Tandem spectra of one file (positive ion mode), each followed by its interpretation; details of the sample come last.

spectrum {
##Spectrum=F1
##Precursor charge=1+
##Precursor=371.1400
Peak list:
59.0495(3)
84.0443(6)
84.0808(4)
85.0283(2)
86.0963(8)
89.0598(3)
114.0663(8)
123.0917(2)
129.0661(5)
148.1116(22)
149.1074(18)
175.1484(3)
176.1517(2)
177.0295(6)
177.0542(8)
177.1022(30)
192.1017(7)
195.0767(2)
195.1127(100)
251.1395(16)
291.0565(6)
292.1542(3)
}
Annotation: Small ions: 149.1074 C9H13N2+, 148.1116 C10H14N+, 86.0963 C5H12N+. Candidate ion formulas, none certain: C20H20FN2O4+, score 0.32. Retention 123 s.

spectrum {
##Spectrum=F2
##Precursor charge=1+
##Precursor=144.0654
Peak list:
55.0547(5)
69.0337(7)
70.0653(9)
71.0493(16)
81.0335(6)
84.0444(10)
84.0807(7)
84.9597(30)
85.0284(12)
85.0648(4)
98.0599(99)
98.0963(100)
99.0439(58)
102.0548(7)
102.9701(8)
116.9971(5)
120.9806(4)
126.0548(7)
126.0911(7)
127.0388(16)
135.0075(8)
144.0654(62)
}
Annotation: Precursor loses NH3 to 127.0388, CH3NO to 99.0439, CH2O2 to 98.0599. The ion is C6H10NO3+. Retention 125 s.

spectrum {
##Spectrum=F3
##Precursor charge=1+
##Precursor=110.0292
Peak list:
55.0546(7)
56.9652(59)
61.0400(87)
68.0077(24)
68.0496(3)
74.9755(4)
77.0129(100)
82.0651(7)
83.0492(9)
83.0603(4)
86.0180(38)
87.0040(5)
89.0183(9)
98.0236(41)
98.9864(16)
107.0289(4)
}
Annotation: Unknown. Retention 125 s.

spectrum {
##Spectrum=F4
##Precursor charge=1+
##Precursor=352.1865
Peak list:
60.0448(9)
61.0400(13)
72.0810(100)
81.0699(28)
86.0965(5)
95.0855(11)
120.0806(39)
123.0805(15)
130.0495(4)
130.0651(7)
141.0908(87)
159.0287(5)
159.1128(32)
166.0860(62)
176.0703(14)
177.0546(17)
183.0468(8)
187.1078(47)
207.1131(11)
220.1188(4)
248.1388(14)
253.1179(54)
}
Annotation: Likely Val-Ser-Phe, CC(C)C(N)C(=O)NC(CO)C(=O)NC(Cc1ccccc1)C(=O)O or a close isomer (C17H25N3O5, [M+H]+). Likely class: Polypeptides. Retention 125 s.
Chance of each structure for C17H25N3O5 [M+H]+: Val-Ser-Phe, CC(C)C(N)C(=O)NC(CO)C(=O)NC(Cc1ccccc1)C(=O)O, p=70%; something else, p=30%

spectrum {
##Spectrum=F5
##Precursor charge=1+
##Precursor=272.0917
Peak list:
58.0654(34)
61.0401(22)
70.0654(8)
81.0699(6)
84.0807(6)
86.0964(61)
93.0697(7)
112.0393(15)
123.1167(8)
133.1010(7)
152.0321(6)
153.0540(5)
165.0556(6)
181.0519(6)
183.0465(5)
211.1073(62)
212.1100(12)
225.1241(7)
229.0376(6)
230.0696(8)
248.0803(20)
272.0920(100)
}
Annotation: C10H19NNaO4S+; most likely C10H19NO4S as [M+Na]+. No structure assigned. Likely class: Carboxylic acids and derivatives. This ion alone may not settle the call. Retention 128 s.

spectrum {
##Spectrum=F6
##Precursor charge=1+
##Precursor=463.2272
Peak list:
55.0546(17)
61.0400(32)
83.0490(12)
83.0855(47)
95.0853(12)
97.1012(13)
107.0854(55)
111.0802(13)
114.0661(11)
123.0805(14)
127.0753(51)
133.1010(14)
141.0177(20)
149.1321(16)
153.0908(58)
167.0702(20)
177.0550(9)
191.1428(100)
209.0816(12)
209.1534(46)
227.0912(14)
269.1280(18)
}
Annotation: Small ions: 127.0753 C7H11O2+, 107.0854 C8H11+, 83.0855 C6H11+. Candidate ion formulas, none certain: C20H35N2O10+, score 0.45. Retention 129 s.

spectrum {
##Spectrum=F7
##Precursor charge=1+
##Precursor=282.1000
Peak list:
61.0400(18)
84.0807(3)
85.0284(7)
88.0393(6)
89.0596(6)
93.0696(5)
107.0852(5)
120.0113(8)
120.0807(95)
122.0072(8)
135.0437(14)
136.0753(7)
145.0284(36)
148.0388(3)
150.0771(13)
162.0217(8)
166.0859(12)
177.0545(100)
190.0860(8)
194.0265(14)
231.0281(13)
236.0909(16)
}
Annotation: Small ions: 120.0807 C8H10N+, 89.0596 C4H9O2+, 85.0284 C4H5O2+. Possible markers: 120.0807 (phenylalanine immonium). Candidate ion formulas, none certain: C13H17ClN3O2+, score 0.43; C10H20NO6S+, score 0.26. Retention 129 s.

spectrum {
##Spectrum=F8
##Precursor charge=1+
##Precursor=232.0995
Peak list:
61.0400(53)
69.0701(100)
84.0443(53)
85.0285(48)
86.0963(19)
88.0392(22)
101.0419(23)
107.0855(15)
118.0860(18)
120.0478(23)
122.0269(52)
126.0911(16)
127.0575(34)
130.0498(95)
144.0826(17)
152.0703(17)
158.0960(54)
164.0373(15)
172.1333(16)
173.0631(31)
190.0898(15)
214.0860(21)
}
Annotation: Precursor loses C2H2O to 190.0898, C5H8 to 164.0373. C10H18NO3S+; most likely C10H17NO3S as [M+H]+. No structure assigned. Likely class: Carboxylic acids and derivatives. A better scan would help confirm this. Retention 129 s.

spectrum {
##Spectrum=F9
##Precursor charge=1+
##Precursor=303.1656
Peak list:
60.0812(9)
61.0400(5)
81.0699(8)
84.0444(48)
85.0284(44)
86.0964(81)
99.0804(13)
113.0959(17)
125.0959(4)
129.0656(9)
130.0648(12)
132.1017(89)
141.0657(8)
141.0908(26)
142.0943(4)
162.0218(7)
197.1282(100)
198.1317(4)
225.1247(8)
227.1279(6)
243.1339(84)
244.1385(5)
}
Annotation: Best ion formula, uncertain: C12H23N4O5+. The call may need more than this one scan. Retention 130 s.

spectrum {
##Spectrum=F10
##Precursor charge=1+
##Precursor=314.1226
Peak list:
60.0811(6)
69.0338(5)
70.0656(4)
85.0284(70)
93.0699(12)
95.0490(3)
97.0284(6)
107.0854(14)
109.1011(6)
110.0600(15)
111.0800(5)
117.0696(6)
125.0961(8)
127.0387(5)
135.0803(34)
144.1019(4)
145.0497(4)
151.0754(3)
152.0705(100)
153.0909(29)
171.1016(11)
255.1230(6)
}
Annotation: Precursor loses C6H10O5 to 152.0705. Likely CC(=O)Nc1ccc(OC2OC(CO)C(O)C(O)C2O)cc1 or a close isomer (C14H19NO7, [M+H]+). Retention 130 s.
Chance of each structure for C14H19NO7 [M+H]+: CC(=O)Nc1ccc(OC2OC(CO)C(O)C(O)C2O)cc1, p=79%; something else, p=21%

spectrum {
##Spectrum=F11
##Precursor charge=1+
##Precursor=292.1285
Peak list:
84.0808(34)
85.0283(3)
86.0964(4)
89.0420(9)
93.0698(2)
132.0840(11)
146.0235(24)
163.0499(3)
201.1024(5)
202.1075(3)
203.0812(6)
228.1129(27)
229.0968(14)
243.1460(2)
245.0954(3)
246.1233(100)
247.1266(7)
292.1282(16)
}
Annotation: Precursor loses CH2O2 to 246.1233, CH2O2 + H2O to 228.1129. C14H18N3O4+; most likely C14H17N3O4 as [M+H]+. No structure assigned. Retention 131 s.

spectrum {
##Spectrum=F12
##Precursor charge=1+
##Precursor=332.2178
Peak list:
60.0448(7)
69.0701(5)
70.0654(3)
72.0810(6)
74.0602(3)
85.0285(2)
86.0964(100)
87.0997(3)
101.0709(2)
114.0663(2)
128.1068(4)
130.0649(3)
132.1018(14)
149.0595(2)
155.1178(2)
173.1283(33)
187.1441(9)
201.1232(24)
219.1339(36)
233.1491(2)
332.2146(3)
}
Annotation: Tentatively Leu-Ser-Ile, CCC(C)C(NC(=O)C(CO)NC(=O)C(N)CC(C)C)C(=O)O or a related isomer (C15H29N3O5, [M+H]+). Retention 132 s.
Chance of each structure for C15H29N3O5 [M+H]+: Ile-Ser-Ile, CCC(C)C(N)C(=O)NC(CO)C(=O)NC(C(=O)O)C(C)CC, p=11%; Leu-Ser-Leu, CC(C)CC(N)C(=O)NC(CO)C(=O)NC(CC(C)C)C(=O)O, p=6%; Ile-Ser-Leu, CCC(C)C(N)C(=O)NC(CO)C(=O)NC(CC(C)C)C(=O)O, p=4%; Leu-Ser-Ile, CCC(C)C(NC(=O)C(CO)NC(=O)C(N)CC(C)C)C(=O)O, p=4%; something else, p=75%

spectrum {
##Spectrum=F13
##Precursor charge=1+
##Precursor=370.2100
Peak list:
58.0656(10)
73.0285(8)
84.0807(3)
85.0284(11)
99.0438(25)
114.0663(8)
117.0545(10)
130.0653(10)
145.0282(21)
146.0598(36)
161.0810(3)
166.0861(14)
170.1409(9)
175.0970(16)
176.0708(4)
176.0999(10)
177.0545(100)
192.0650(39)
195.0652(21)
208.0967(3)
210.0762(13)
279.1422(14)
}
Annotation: Small ions: 130.0653 C9H8N+, 85.0284 C4H5O2+, 58.0656 C3H8N+. Retention 134 s.

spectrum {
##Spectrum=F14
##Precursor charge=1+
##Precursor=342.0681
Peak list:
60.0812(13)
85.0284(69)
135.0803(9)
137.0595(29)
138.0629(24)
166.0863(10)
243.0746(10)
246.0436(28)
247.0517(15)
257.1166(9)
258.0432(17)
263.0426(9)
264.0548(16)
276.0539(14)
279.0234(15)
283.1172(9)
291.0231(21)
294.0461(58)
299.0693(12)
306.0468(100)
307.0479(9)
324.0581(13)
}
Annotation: Reads as calcium adduct ion (CaC13H20NO5S+). Retention 135 s.

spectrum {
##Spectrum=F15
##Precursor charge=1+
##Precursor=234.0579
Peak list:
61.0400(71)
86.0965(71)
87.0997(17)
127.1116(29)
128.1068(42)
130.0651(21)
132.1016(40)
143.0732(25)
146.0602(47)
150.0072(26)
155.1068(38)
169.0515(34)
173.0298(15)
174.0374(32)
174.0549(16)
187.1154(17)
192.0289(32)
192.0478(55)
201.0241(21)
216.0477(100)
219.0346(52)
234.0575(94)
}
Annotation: Precursor loses H2O to 216.0477, C2H2O to 192.0478, C2H4O2 to 174.0374. C12H12NO2S+; most likely C12H11NO2S as [M+H]+. No structure assigned. A better scan would help confirm this. Retention 136 s.

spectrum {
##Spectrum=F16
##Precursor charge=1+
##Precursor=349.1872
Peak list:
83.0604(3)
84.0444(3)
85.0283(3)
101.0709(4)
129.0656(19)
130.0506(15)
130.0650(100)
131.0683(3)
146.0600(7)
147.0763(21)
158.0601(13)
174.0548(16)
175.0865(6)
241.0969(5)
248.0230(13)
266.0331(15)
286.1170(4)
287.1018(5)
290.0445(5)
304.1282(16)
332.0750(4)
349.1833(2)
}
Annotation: Small ions: 147.0763 C5H11N2O3+, 130.0650 C9H8N+, 129.0656 C5H9N2O2+. Possible markers: 130.0650 (indole methylene). Retention 137 s.

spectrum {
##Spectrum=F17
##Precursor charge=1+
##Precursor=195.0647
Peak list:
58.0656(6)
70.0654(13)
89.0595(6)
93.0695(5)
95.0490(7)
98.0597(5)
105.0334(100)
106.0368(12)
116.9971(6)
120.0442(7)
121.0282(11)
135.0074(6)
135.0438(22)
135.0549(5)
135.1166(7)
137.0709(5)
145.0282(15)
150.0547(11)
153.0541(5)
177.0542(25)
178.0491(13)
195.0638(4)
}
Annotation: Precursor loses H2O to 177.0542, C2H4O2 to 135.0438. Small ions: 95.0490 C6H7O+, 89.0595 C4H9O2+, 58.0656 C3H8N+. Retention 137 s.

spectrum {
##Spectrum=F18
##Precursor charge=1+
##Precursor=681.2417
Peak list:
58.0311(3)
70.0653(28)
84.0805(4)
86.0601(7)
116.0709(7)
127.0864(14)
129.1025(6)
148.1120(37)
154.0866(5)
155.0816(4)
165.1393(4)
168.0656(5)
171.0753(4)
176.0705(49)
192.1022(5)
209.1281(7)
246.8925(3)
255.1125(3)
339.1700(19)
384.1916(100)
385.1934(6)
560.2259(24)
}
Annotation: Small ions: 148.1120 C10H14N+, 116.0709 C5H10NO2+, 70.0653 C4H8N+. Possible markers: 70.0653 (proline immonium). Retention 140 s.

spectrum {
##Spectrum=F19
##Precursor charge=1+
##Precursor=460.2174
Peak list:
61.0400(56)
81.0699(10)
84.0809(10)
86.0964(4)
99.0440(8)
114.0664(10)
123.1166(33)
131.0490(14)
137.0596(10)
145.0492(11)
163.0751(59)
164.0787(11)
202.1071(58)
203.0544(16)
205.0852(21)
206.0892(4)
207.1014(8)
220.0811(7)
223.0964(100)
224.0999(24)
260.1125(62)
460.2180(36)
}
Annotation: Small ions: 123.1166 C9H15+, 84.0809 C5H10N+, 81.0699 C6H9+. Retention 141 s.

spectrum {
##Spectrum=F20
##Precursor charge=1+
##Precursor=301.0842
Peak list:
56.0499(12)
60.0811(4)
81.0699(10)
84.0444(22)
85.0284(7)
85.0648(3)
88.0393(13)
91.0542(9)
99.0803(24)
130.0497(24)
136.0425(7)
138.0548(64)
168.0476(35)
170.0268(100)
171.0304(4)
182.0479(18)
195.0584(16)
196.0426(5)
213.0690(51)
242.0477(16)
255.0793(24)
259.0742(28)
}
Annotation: Precursor loses C2H2O to 259.0742, CH2O2 to 255.0793. C12H17N2O5S+; most likely C12H16N2O5S as [M+H]+. No structure assigned. Likely class: Carboxylic acids and derivatives. Retention 141 s.

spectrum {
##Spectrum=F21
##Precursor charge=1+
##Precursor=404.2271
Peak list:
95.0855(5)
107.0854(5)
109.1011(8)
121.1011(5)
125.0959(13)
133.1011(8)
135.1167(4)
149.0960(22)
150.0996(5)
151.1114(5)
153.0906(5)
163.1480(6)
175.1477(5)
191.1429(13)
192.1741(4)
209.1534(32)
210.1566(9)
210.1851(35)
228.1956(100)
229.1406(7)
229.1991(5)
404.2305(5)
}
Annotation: Precursor loses C6H8O6 to 228.1956. Small ions: 149.0960 C10H13O+, 133.1011 C10H13+, 109.1011 C8H13+. Candidate ion formulas, none certain: C19H34NO8+, score 0.68. If right, neutral C19H30O8, [M+NH4]+. Retention 144 s.

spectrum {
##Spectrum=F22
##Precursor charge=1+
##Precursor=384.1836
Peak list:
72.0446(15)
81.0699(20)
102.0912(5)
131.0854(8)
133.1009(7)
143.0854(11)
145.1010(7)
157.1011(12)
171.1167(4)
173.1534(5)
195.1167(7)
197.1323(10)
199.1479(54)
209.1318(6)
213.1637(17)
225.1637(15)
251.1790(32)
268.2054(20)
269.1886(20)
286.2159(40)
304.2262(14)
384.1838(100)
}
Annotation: Precursor loses SO3 to 304.2262. C19H30NO5S+; most likely C19H29NO5S as [M+H]+. No structure assigned. Likely class: Steroids and steroid derivatives. Retention 148 s.

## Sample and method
Organism or sample type: Homo sapiens
Acquired on: Q Exactive
Preparation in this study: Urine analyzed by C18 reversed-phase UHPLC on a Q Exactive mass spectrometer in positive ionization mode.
Material: urine
Clinical group: type 1 diabetes
Method: C18 RP-UHPLC positive mode, Q Exactive
Dataset: SEED Grants - - Urine
Accession: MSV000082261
